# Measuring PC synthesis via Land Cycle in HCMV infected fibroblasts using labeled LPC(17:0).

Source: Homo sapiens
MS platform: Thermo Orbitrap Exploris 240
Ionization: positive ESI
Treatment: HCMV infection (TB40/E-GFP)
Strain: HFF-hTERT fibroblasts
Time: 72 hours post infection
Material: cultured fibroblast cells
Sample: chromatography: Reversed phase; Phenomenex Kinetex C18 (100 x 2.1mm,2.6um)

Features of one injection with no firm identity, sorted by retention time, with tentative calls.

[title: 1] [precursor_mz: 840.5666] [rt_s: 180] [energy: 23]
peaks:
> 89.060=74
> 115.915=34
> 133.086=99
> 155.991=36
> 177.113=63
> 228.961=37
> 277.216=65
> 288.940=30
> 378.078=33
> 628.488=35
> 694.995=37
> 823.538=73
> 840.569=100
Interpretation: Ion formula probably C42H82NO15+. A better scan would help confirm this. Confidence 0.71.
Peak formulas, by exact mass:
- 840.569 C42H82NO15+ (precursor)
- 378.078 C14H18O12+•
- 277.216 C18H29O2+
- 177.113 C8H17O4+
- 133.086 C6H13O3+
- 89.060 C4H9O2+

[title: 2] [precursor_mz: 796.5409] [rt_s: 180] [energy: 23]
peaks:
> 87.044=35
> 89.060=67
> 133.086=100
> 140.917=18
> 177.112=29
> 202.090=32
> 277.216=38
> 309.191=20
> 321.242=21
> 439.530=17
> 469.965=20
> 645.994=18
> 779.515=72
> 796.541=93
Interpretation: [M+NH4]+ of C40H74O14; best candidate, uncertain: Triton X-100.13, CC(C)(C)CC(C)(C)c1ccc(OCCOCCOCCOCCOCCOCCOCCOCCOCCOCCOCCOCCOCCO)cc1. A better scan would help confirm this. Confidence 0.51.
Chance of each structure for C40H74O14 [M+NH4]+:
- Triton X-100.13, CC(C)(C)CC(C)(C)c1ccc(OCCOCCOCCOCCOCCOCCOCCOCCOCCOCCOCCOCCOCCO)cc1 (0.51)
- CCCCCCCCc1ccc(OCCOCCOCCOCCOCCOCCOCCOCCOCCOCCOCCOCCOCCO)cc1 (0.14)
- not listed (0.35)
Peak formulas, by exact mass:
- 796.541 C40H78NO14+ (precursor)
- 779.515 C40H75O14+ (NH3 lost)
- 321.242 C20H33O3+
- 309.191 C14H29O7+
- 277.216 C18H29O2+
- 177.112 C8H17O4+
- 133.086 C6H13O3+
- 89.060 C4H9O2+
- 87.044 C4H7O2+

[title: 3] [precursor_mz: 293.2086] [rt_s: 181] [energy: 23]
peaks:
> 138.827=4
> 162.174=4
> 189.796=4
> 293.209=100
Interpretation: Ion formula probably C16H30NaO3+. Another ion of the same compound would help confirm this.
